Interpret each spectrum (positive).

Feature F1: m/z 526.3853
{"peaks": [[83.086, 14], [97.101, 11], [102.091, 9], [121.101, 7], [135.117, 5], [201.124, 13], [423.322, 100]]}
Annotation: Formula candidates: C28H52N3O6+ 0.26. By mass alone: 135.117 C10H15+, 121.101 C9H13+, 97.101 C7H13+, 83.086 C6H11+. RT 823 s.

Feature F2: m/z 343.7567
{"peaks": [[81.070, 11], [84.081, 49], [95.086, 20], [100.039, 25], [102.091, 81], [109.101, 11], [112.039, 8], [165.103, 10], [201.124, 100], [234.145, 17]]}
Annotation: By mass alone: 112.039 C5H6NO2+, 109.101 C8H13+, 100.039 C4H6NO2+, 95.086 C7H11+, 84.081 C5H10N+, 81.070 C6H9+. RT 838 s.

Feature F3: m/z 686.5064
{"peaks": [[84.081, 10, "C5H10N+"], [102.091, 15, "C5H12NO+"], [154.087, 6, "C8H12NO2+"], [165.102, 8], [201.124, 100], [202.127, 9], [234.145, 15, "C9H20N3O4+"], [354.337, 10, "C22H44NO2+"], [453.369, 23, "C26H49N2O4+"], [686.506, 29, "precursor"]]}
Annotation: Likely formula C35H67N5O8 ([M+H]+, ion C35H68N5O8+). Likely class: Fatty Acyls. RT 838 s.
Possible structures for C35H67N5O8 [M+H]+ (probability): 0.09 CCCCCCCCCCCCCCCCC(=O)N(O)CCCCCNC(=O)CCC(=O)N(O)CCCCCNC(=O)CCC(=O)NO (in silico) | 0.05 CC(C)CCCCCCCCCCCCCC(=O)N(O)CCCCCNC(=O)CCC(=O)N(O)CCCCCNC(=O)CCC(=O)NO (in silico) | 0.86 other

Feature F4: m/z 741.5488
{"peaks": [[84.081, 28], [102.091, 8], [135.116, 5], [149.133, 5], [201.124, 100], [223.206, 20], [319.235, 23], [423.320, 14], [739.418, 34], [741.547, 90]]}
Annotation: By mass alone: 149.133 C11H17+, 84.081 C5H10N+. RT 862 s.

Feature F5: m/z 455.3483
{"peaks": [[81.069, 9, "C6H9+"], [84.080, 100, "C5H10N+"], [95.085, 9, "C7H11+"], [97.100, 11, "C7H13+"], [102.091, 32, "C5H12NO+"], [115.038, 27, "C5H7O3+"], [201.123, 16], [233.149, 32, "C10H21N2O4+"], [423.320, 22, "C24H43N2O4+ loss of CH4O"], [455.346, 100, "precursor"]]}
Annotation: Likely formula C25H46N2O5 ([M+H]+, ion C25H47N2O5+). RT 866 s.

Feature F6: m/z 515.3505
{"peaks": [[72.044, 7, "C3H6NO+"], [81.069, 5, "C6H9+"], [102.037, 14, "C4H8NS+"], [114.037, 5, "C5H8NS+"], [132.047, 15, "C5H10NOS+"], [149.074, 50, "C5H13N2OS+"], [237.221, 8, "C16H29O+"], [385.288, 100, "C21H41N2O2S+ loss of C6H10O3"], [497.339, 22, "C27H49N2O4S+ loss of H2O"]]}
Annotation: Likely formula C27H50N2O5S ([M+H]+, ion C27H51N2O5S+). Likely class: Fatty Acyls. RT 893 s.
Possible structures for C27H50N2O5S [M+H]+ (probability): 0.17 CCCCCCC=CCCCCCCCC(=O)SCCNC(=O)CCNC(=O)C(O)C(C)(C)CO (in silico) | 0.83 other

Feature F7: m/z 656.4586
{"peaks": [[84.081, 26, "C5H10N+"], [102.091, 26, "C5H12NO+"], [115.087, 18, "C5H11N2O+"], [201.124, 100], [223.206, 23, "C15H27O+"], [234.145, 52, "C9H20N3O4+"], [324.290, 20, "C20H38NO2+"], [423.322, 64, "C24H43N2O4+"], [623.437, 17], [656.458, 66, "precursor"]]}
Annotation: Likely formula C33H61N5O8 ([M+H]+, ion C33H62N5O8+). RT 906 s.
Possible structures for C33H61N5O8 [M+H]+ (probability): 0.44 CC(C)CCCCCCCCCC=CC(=O)N(O)CCCCCNC(=O)CCC(=O)N(O)CCCCCNC(=O)CCC(=O)NO | 0.56 other

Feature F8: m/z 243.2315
{"peaks": [[71.085, 10, "C5H11+ loss of C10H20O2"], [81.069, 6, "C6H9+ loss of C9H22O2"], [85.101, 19, "C6H13+ loss of C9H18O2"], [89.059, 20], [95.085, 11, "C7H11+ loss of C8H20O2"], [97.102, 5, "C7H13+ loss of C8H18O2"], [103.075, 16, "C5H11O2+ loss of C10H20"], [117.090, 5, "C6H13O2+ loss of C9H18"], [139.112, 4], [243.231, 100, "precursor"]]}
Annotation: [M+H]+ of C15H30O2; probably Pentadecanoic acid, CCCCCCCCCCCCCCC(=O)O or a near isomer. Likely class: Fatty Acyls. RT 951 s.
Possible structures for C15H30O2 [M+H]+ (probability): 0.37 Pentadecanoic acid, CCCCCCCCCCCCCCC(=O)O | 0.07 Methyl tetradecanoate, CCCCCCCCCCCCCC(=O)OC | 0.56 other

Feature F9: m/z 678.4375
{"peaks": [[81.069, 4, "C6H9+"], [95.085, 5, "C7H11+"], [109.101, 3, "C8H13+"], [201.122, 4], [420.221, 11, "C18H31N5NaO5+"], [432.223, 4, "C19H31N5NaO5+"], [535.470, 6], [537.486, 16], [660.429, 20, "C33H59N5NaO7+ loss of H2O"], [678.439, 100, "precursor"]]}
Annotation: Ion formula probably C33H61N5NaO8+. Another ion of the same compound would help confirm this. RT 952 s.

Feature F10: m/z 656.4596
{"peaks": [[84.081, 30, "C5H10N+"], [102.091, 23, "C5H12NO+"], [165.102, 16], [183.113, 13, "C9H15N2O2+"], [201.123, 100], [223.206, 26, "C15H27O+"], [234.145, 34, "C9H20N3O4+"], [324.289, 20, "C20H38NO2+"], [423.322, 48, "C24H43N2O4+"], [656.458, 44, "precursor"]]}
Annotation: Likely formula C33H61N5O8 ([M+H]+, ion C33H62N5O8+). RT 953 s.
Possible structures for C33H61N5O8 [M+H]+ (probability): 0.44 CC(C)CCCCCCCCCC=CC(=O)N(O)CCCCCNC(=O)CCC(=O)N(O)CCCCCNC(=O)CCC(=O)NO | 0.56 other

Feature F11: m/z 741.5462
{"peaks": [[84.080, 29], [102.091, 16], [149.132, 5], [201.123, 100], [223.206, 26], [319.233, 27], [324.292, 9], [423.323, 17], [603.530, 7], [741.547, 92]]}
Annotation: By mass alone: 149.132 C11H17+, 84.080 C5H10N+. RT 962 s.

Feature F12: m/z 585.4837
{"peaks": [[70.065, 35, "C4H8N+"], [97.076, 3], [115.087, 100, "C5H11N2O+"], [116.071, 33, "C5H10NO2+"], [133.097, 9, "C5H13N2O2+"], [159.076, 5, "C6H11N2O3+"], [319.275, 4], [338.270, 14, "C20H36NO3+"], [355.296, 4, "C20H39N2O3+"], [585.484, 81, "precursor"]]}
Annotation: Ion formula probably C33H65N2O6+. Likely class: Carboxylic acids and derivatives. RT 994 s.

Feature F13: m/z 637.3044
{"peaks": [[115.086, 17], [147.117, 23, "C11H15+"], [163.014, 4], [239.047, 11, "C11H12O4P+"], [337.023, 62, "C11H15O8P2+"], [393.086, 41, "C15H23O8P2+"], [525.180, 15, "C25H35O8P2+ loss of C8H16"], [581.242, 24, "C29H43O8P2+ loss of C4H8"], [637.304, 100, "precursor"]]}
Annotation: [M+H]+ of C33H50O8P2; best candidate, uncertain: CC(C)(C)c1ccc(OP2(=O)OCC3(CO2)COP(=O)(Oc2ccc(C(C)(C)C)cc2C(C)(C)C)OC3)c(C(C)(C)C)c1. RT 1002 s.
Possible structures for C33H50O8P2 [M+H]+ (probability): 0.62 CC(C)(C)c1ccc(OP2(=O)OCC3(CO2)COP(=O)(Oc2ccc(C(C)(C)C)cc2C(C)(C)C)OC3)c(C(C)(C)C)c1 | 0.38 other

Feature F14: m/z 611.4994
{"peaks": [[70.065, 31, "C4H8N+"], [114.055, 3], [115.086, 100, "C5H11N2O+"], [116.070, 32, "C5H10NO2+"], [133.097, 10, "C5H13N2O2+"], [159.076, 6, "C6H11N2O3+"], [319.275, 5, "C20H35N2O+"], [338.269, 16, "C20H36NO3+"], [355.295, 5, "C20H39N2O3+"], [611.499, 59, "precursor"]]}
Annotation: Likely formula C35H66N2O6 ([M+H]+, ion C35H67N2O6+). Likely class: Carboxylic acids and derivatives. RT 1012 s.

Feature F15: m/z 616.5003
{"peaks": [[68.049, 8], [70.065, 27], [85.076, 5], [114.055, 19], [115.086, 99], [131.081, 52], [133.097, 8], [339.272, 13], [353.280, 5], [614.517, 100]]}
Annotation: By mass alone: 133.097 C5H13N2O2+, 131.081 C5H11N2O2+, 115.086 C5H11N2O+, 114.055 C5H8NO2+, 85.076 C4H9N2+, 70.065 C4H8N+, 68.049 C4H6N+. RT 1013 s.

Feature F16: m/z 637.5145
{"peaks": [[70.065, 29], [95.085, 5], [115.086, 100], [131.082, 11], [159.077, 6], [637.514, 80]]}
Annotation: Formula candidates: C37H69N2O6+ 0.19. By mass alone: 115.086 C5H11N2O+, 95.085 C7H11+, 70.065 C4H8N+. RT 1015 s.

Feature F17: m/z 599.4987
{"peaks": [[70.065, 25, "C4H8N+"], [115.086, 67, "C5H11N2O+"], [116.070, 26, "C5H10NO2+"], [133.097, 7, "C5H13N2O2+"], [159.076, 4, "C6H11N2O3+"], [319.275, 4, "C20H35N2O+"], [324.254, 3, "C19H34NO3+"], [338.269, 14, "C20H36NO3+"], [355.295, 5, "C20H39N2O3+"], [599.500, 100, "precursor"]]}
Annotation: Likely formula C34H66N2O6 ([M+H]+, ion C34H67N2O6+). Likely class: Carboxylic acids and derivatives. RT 1019 s.

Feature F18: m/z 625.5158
{"peaks": [[70.065, 30, "C4H8N+"], [84.080, 10, "C5H10N+"], [115.086, 100, "C5H11N2O+"], [116.070, 29, "C5H10NO2+"], [129.102, 11, "C6H13N2O+"], [131.081, 7, "C5H11N2O2+"], [133.097, 9, "C5H13N2O2+"], [159.076, 5, "C6H11N2O3+"], [350.269, 9, "C21H36NO3+"], [625.514, 68, "precursor"]]}
Annotation: Likely formula C36H68N2O6 ([M+H]+, ion C36H69N2O6+). Likely class: Carboxylic acids and derivatives. RT 1025 s.

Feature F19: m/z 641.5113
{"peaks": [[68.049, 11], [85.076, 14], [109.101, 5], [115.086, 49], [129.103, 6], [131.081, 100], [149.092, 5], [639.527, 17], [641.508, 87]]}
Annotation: Formula candidates: C36H69N2O7+ 0.23. By mass alone: 149.092 C5H13N2O3+, 131.081 C5H11N2O2+, 129.103 C6H13N2O+, 115.086 C5H11N2O+, 85.076 C4H9N2+, 68.049 C4H6N+. RT 1030 s.

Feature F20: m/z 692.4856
{"peaks": [[83.085, 28, "C6H11+"], [95.085, 37, "C7H11+"], [97.101, 29, "C7H13+"], [109.101, 31, "C8H13+"], [123.116, 25, "C9H15+"], [135.116, 26, "C10H15+"], [339.254, 69, "C20H35O4+"], [537.452, 55, "C33H61O5+ loss of C3H10NO4P"], [549.487, 43, "C35H65O4+ loss of CH6NO5P"], [692.484, 100, "precursor"]]}
Annotation: A weak lead: PS O-30:1, C36H70NO9P, [M+H]+. RT 1101 s.

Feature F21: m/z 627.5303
{"peaks": [[70.065, 29, "C4H8N+"], [84.081, 31, "C5H10N+"], [115.086, 100, "C5H11N2O+"], [129.102, 28, "C6H13N2O+"], [131.082, 30, "C5H11N2O2+"], [133.098, 9, "C5H13N2O2+"], [147.113, 11, "C6H15N2O2+"], [352.286, 7, "C21H38NO3+"], [625.514, 31], [627.529, 53, "precursor"]]}
Annotation: Ion formula probably C36H71N2O6+. RT 1113 s.

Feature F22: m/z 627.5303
{"peaks": [[70.065, 21, "C4H8N+"], [84.081, 7, "C5H10N+"], [109.101, 3], [115.087, 100, "C5H11N2O+"], [131.082, 12, "C5H11N2O2+"], [147.113, 5, "C6H15N2O2+"], [159.077, 3], [352.286, 13, "C21H38NO3+"], [625.514, 11], [627.530, 78, "precursor"]]}
Annotation: Ion formula probably C36H71N2O6+. RT 1137 s.

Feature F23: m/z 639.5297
{"peaks": [[70.065, 24, "C4H8N+"], [106.050, 12, "C3H8NO3+"], [115.086, 100, "C5H11N2O+"], [116.070, 28, "C5H10NO2+"], [133.098, 10, "C5H13N2O2+"], [145.060, 18, "C5H9N2O3+"], [264.232, 11, "C17H30NO+"], [292.227, 23, "C18H30NO2+"], [364.285, 14, "C22H38NO3+"], [639.530, 73, "precursor"]]}
Annotation: Likely formula C37H70N2O6 ([M+H]+, ion C37H71N2O6+). This scan alone may not settle the call. RT 1168 s.

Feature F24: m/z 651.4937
{"peaks": [[95.086, 31, "C7H11+"], [106.050, 67, "C3H8NO3+"], [109.101, 32, "C8H13+"], [145.061, 100, "C5H9N2O3+"], [249.222, 39, "C17H29O+"], [278.249, 59, "C18H32NO+"], [306.243, 77, "C19H32NO2+"], [495.442, 24, "C31H59O4+ loss of C6H8N2O3"], [633.484, 30, "C37H65N2O6+ loss of H2O"], [651.493, 31, "precursor"]]}
Annotation: Likely formula C37H66N2O7 ([M+H]+, ion C37H67N2O7+). Likely class: Carboxylic acids and derivatives. RT 1204 s.

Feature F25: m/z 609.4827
{"peaks": [[70.065, 28, "C4H8N+"], [90.055, 8, "C3H8NO2+"], [115.087, 100, "C5H11N2O+"], [133.097, 7, "C5H13N2O2+"], [147.076, 7, "C5H11N2O3+"], [223.206, 10, "C15H27O+"], [252.232, 5, "C16H30NO+"], [280.227, 6, "C17H30NO2+"], [338.270, 14, "C20H36NO3+"], [369.276, 6, "C20H37N2O4+"]]}
Annotation: Likely formula C35H64N2O6 ([M+H]+, ion C35H65N2O6+). Likely class: Carboxylic acids and derivatives. RT 1205 s.

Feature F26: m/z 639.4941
{"peaks": [[70.065, 27, "C4H8N+"], [106.050, 59, "C3H8NO3+"], [115.087, 100, "C5H11N2O+"], [116.071, 25, "C5H10NO2+"], [145.061, 80, "C5H9N2O3+"], [219.211, 23, "C16H27+"], [237.222, 41, "C16H29O+"], [266.248, 62, "C17H32NO+"], [294.243, 83, "C18H32NO2+"], [621.484, 30, "C36H65N2O6+ loss of H2O"]]}
Annotation: Likely formula C36H66N2O7 ([M+H]+, ion C36H67N2O7+). Likely class: Carboxylic acids and derivatives. RT 1213 s.
Possible structures for C36H66N2O7 [M+H]+ (probability): 0.30 CC(C)CCCCCCCC=CCCC(=O)OC(CCCCCCCCCCC(C)C)CC(=O)NCC(=O)NC(CO)C(=O)O | 0.11 CCCCCC=CCCCCCCCC(=O)OC(CCCCCCCC)CCCCCCC(=O)NCC(=O)NC(CO)C(=O)O | 0.59 other

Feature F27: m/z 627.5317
{"peaks": [[70.065, 26, "C4H8N+"], [90.055, 5, "C3H8NO2+"], [97.100, 3], [115.087, 100, "C5H11N2O+"], [133.098, 6, "C5H13N2O2+"], [159.077, 6, "C6H11N2O3+"], [333.291, 5, "C21H37N2O+"], [352.285, 11, "C21H38NO3+"], [369.312, 3], [627.530, 54, "precursor"]]}
Annotation: Likely formula C36H70N2O6 ([M+H]+, ion C36H71N2O6+). Likely class: Carboxylic acids and derivatives. RT 1274 s.

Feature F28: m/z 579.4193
{"peaks": [[81.070, 100, "C6H9+"], [95.086, 48, "C7H11+"], [109.101, 23, "C8H13+"], [121.101, 30, "C9H13+"], [137.133, 22, "C10H17+"], [187.076, 28, "C12H11O2+"], [225.091, 65, "C15H13O2+"], [227.107, 22, "C15H15O2+"], [251.107, 29, "C17H15O2+"], [579.419, 26, "precursor"]]}
Annotation: Ion formula probably C41H55O2+. RT 1281 s.

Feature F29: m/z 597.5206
{"peaks": [[70.065, 31, "C4H8N+"], [95.086, 3], [115.087, 100, "C5H11N2O+"], [133.098, 7, "C5H13N2O2+"], [141.066, 2], [159.077, 4], [319.276, 4], [338.271, 10, "C20H36NO3+"], [355.297, 5, "C20H39N2O3+"], [597.521, 56, "precursor"]]}
Annotation: Likely formula C35H68N2O5 ([M+H]+, ion C35H69N2O5+). Likely class: Carboxylic acids and derivatives. RT 1306 s.
Possible structures for C35H68N2O5 [M+H]+ (probability): 0.10 CCCCCCCCCCCCC(CC(=O)NC(CCCN)C(=O)O)OC(=O)CCCCCCCCCCCC(C)C (in silico) | 0.05 CC(C)CCCCCCCCCCCC(=O)OC(CCCCCCCCCC(C)C)CC(=O)NC(CCCN)C(=O)O (in silico) | 0.03 CCCCCCCCCCCCCCC(=O)OC(CCCCCCC)CCCCCCC(=O)NC(CCCN)C(=O)O | 0.03 5-amino-2-(9-undecanoyloxynonadecanoylamino)pentanoic acid, CCCCCCCCCCC(=O)OC(CCCCCCCCCC)CCCCCCCC(=O)NC(CCCN)C(=O)O | 0.79 other

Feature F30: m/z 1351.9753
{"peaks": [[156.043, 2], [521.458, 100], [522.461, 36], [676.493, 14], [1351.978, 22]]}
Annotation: Composition C72H141N2O16P2+; not identified further. Another ion of the same compound would help confirm this. Some main peaks are unassigned, so the spectrum may be mixed. RT 1428 s.

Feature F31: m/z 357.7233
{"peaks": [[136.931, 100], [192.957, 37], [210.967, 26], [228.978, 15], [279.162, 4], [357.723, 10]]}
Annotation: Likely inorganic or metal-containing ion. RT 1447 s.

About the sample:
Organism or sample type: Tenacibaculum
Mass spectrometer: impact II
This injection: strain: Cn-5-1; extract: Lyophilized; medium: agar
Data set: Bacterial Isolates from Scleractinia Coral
